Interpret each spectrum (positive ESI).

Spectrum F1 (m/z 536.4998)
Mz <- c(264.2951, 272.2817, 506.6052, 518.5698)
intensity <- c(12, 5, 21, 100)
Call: The ion is C34H66NO3+. A better scan would help confirm this. Much of the strong signal is not assigned to this ion. Retention 3264 s.

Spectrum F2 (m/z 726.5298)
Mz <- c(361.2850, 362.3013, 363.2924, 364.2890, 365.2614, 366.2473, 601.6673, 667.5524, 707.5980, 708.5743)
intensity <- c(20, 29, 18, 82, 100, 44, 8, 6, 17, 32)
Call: Ion formula probably C41H75NO7P+. The selected precursor is its M+2 isotope peak. Retention 3325 s.

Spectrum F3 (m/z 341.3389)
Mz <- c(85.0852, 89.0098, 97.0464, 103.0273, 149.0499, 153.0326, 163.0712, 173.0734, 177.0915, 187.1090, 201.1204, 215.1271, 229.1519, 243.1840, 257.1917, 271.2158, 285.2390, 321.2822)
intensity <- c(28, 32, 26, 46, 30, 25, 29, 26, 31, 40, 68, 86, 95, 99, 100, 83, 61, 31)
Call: Ion formula probably C22H45O2+. Much of the strong signal is not assigned to this ion. Retention 3280 s.

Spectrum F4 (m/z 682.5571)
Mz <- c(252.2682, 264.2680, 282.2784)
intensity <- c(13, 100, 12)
ann <- c("C17H34N+", "C18H34N+", "C18H36NO+")
Call: Likely the lipid HexCer 34:1;O2 (C40H77NO8, [M+H-H2O]+). Confidence 0.81. Retention 3148 s.

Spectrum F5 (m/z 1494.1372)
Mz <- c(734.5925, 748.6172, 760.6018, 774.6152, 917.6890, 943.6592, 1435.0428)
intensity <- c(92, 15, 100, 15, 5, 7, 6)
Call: Ion formula probably C80H164N2NaO16P2+. This ion alone may not settle the call. Much of the strong signal is not assigned to this ion. Retention 3320 s.

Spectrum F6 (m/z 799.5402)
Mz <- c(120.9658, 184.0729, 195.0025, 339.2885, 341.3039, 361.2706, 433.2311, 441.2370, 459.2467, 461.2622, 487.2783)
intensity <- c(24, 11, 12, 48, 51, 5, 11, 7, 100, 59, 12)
ann <- c(NA, "C9H12O4+•", "C3H9NaO6P+", "C21H39O3+", "C21H41O3+", "C21H38NaO3+", "C19H39NaO7P+", "C21H39NaO6P+", "C21H41NaO7P+", "C21H43NaO7P+", "C23H45NaO7P+")
Call: Ion formula probably C42H81NaO10P+. Retention 3109 s.

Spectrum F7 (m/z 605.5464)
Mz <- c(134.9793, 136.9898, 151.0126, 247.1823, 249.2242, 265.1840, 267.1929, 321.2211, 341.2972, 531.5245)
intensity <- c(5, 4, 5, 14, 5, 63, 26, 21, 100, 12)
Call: Ion formula probably C39H73O4+. Retention 3226 s.

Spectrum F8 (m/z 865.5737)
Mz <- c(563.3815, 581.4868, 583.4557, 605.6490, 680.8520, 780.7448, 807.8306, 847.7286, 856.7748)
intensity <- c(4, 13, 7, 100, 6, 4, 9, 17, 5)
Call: Ion formula probably C45H86O13P+. This ion alone may not settle the call. Much of the strong signal is not assigned to this ion. Retention 3183 s.

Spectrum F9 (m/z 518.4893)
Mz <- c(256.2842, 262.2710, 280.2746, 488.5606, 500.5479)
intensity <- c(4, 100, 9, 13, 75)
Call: The ion is C34H64NO2+. A better scan would help confirm this. Much of the strong signal is not assigned to this ion. Retention 3199 s.

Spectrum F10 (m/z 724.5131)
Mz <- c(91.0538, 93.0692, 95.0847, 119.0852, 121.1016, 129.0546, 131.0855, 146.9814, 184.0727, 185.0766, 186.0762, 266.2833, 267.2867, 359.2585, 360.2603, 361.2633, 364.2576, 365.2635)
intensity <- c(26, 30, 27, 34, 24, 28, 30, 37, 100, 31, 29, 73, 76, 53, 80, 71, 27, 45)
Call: The ion is C41H73NO7P+. Likely class: Glycerophospholipids. The selected precursor is its M+2 isotope peak. Confidence 0.93. Retention 3202 s.

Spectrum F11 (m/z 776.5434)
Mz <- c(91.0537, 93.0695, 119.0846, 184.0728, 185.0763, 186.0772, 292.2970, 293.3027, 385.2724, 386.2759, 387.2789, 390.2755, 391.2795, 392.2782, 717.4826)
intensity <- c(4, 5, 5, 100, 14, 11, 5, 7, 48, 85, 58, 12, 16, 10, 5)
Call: Ion formula probably C45H77NO7P+. The selected precursor is its M+2 isotope peak. Confidence 0.81. Retention 3307 s.

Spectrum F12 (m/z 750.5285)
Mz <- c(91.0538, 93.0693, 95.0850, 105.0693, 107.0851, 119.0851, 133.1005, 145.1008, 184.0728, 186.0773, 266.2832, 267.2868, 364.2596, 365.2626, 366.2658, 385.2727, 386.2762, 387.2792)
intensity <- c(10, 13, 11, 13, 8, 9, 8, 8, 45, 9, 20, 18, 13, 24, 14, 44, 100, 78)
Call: Small ions: 145.1008 C11H13+, 133.1005 C10H13+, 119.0851 C9H11+, 107.0851 C8H11+, 105.0693 C8H9+, 95.0850 C7H11+, 93.0693 C7H9+, 91.0538 C7H7+. Retention 3284 s.

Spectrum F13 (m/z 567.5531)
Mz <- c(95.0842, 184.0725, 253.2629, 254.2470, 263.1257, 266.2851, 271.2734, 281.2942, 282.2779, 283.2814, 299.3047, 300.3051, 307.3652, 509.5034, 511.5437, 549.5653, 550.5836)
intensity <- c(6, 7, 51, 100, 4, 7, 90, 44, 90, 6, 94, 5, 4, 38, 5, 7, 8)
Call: Likely inorganic or metal-containing ion. A better scan would help confirm this. Confidence 0.77. Retention 3258 s.

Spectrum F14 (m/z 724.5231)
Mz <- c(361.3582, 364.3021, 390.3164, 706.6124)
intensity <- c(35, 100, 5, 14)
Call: Ion formula probably C41H75NO7P+. A better scan would help confirm this. Retention 3302 s.

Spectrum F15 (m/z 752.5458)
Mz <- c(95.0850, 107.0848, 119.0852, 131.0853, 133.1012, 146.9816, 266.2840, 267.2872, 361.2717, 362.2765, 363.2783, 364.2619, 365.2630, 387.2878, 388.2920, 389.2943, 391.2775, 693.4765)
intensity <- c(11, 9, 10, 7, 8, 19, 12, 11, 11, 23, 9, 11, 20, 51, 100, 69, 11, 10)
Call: Losses from the precursor: C3H9N to 693.4765. Small ions: 133.1012 C10H13+, 131.0853 C10H11+, 119.0852 C9H11+, 107.0848 C8H11+, 95.0850 C7H11+. Retention 3346 s.

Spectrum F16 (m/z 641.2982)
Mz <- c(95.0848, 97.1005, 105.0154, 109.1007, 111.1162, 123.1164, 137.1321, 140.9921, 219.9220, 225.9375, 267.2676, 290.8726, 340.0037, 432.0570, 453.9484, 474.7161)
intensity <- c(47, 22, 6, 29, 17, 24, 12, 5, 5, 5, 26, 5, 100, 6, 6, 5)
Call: Small ions: 137.1321 C10H17+, 123.1164 C9H15+, 111.1162 C8H15+, 109.1007 C8H13+, 97.1005 C7H13+, 95.0848 C7H11+. Retention 3182 s.

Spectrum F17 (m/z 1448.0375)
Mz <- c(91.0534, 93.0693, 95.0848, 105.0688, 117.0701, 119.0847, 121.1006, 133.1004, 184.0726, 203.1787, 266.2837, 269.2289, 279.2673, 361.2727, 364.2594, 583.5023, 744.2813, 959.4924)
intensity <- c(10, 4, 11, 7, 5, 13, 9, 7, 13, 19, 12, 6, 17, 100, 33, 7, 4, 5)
ann <- c("C7H7+", "C7H9+", "C7H11+", "C8H9+", "C9H9+", "C9H11+", "C9H13+", "C10H13+", "C5H15NO4P+", "C15H23+", "C18H36N+", NA, "C19H35O+", "C23H37O3+", "C18H39NO4P+", NA, NA, NA)
Call: A weak lead: PE O-36:5, C41H74NO7P, [2M+H]+. This ion alone may not settle the call. Confidence 0.50. Retention 3327 s.

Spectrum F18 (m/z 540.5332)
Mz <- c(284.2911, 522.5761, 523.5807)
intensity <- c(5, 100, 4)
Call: Likely inorganic or metal-containing ion. Confidence 0.65. Retention 3239 s.

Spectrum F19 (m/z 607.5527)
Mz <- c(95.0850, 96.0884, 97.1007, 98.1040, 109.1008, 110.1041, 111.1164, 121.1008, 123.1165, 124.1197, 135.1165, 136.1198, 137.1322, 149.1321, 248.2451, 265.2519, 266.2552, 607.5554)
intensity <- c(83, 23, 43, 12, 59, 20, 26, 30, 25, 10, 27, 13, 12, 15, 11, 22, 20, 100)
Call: Formula candidates: C41H71N2O+ 0.14. Small ions: 149.1321 C11H17+, 137.1322 C10H17+, 135.1165 C10H15+, 123.1165 C9H15+, 121.1008 C9H13+, 111.1164 C8H15+, 109.1008 C8H13+, 97.1007 C7H13+, 95.0850 C7H11+. Retention 3172 s.

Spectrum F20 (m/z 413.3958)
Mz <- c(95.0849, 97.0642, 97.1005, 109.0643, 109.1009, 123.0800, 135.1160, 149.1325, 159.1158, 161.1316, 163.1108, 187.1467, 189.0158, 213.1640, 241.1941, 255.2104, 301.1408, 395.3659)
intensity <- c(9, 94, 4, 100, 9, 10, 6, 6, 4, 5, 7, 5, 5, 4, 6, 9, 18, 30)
ann <- c("C7H11+", "C6H9O+", "C7H13+", "C7H9O+", "C8H13+", "C8H11O+", "C10H15+", "C11H17+", NA, "C12H17+", NA, NA, NA, NA, NA, NA, NA, NA)
Call: Ion C26H53O3+, likely [M+H]+ of C26H52O3; structure open. Confidence 0.78. Retention 3282 s.

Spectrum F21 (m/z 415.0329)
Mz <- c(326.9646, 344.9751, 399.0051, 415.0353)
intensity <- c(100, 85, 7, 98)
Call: Likely inorganic or metal-containing ion. Confidence 0.80. Retention 3340 s.

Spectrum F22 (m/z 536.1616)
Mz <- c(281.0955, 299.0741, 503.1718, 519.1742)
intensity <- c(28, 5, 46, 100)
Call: Likely siloxane background ion. A better scan would help confirm this. Confidence 0.93. Retention 3335 s.

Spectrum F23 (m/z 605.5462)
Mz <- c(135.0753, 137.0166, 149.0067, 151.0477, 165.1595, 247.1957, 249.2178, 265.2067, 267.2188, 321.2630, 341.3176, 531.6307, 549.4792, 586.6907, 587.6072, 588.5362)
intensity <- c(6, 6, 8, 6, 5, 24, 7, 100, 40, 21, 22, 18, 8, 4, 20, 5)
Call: The ion is C39H73O4+. A better scan would help confirm this. Retention 3297 s.

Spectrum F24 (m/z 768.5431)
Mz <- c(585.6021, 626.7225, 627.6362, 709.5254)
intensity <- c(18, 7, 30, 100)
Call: Ion formula probably C41H80NNaO8P+. A better scan would help confirm this. Much of the strong signal is not assigned to this ion. Retention 3241 s.

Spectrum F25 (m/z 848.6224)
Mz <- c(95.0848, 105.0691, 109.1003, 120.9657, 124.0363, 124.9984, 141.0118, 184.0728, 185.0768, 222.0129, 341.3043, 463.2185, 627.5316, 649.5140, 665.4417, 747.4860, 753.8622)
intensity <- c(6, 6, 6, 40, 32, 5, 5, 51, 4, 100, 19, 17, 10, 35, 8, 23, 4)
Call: Small ions: 109.1003 C8H13+, 105.0691 C8H9+, 95.0848 C7H11+. Retention 3244 s.

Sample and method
Sample origin: Homo sapiens
MS platform: LTQ Orbitrap Velos
Preparation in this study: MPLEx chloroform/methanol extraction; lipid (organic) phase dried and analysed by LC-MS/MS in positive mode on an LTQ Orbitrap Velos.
Time: 24 hours
Method: lipidomics, positive mode
Material: Calu-3 2B4 cells
Treatment: MERS-CoV delta16 mutant infection
Project: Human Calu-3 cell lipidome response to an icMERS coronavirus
